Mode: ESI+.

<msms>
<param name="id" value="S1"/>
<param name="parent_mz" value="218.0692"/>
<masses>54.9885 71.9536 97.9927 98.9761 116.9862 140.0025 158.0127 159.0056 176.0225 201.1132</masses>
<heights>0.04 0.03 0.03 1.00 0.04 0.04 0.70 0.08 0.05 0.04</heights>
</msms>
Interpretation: Reads as calcium adduct ion (CaC7H16NO4+). Confidence 0.62. Eluted at 17.0 min.

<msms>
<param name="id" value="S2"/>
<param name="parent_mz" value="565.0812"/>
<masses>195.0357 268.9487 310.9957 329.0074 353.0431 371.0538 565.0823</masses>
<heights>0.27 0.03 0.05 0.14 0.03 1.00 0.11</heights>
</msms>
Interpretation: Tentative formulas, best first: C27H22N2O8PS+ 0.12. Eluted at 17.2 min.

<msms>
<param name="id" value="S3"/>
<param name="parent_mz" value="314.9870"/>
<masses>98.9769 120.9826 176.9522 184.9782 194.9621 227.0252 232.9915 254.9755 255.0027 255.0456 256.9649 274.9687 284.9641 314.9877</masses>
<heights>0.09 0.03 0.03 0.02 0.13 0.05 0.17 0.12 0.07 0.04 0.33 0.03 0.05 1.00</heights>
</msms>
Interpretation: Reads as inorganic or metal-containing ion. Confidence 0.80. Eluted at 17.8 min.

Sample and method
Sample origin: Homo sapiens
Study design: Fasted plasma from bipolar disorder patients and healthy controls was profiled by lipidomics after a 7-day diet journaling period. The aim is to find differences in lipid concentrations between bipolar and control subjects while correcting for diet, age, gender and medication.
Clinical group: bipolar disorder (type I)
Material: fasted plasma
Method: positive mode QTOF
Dataset: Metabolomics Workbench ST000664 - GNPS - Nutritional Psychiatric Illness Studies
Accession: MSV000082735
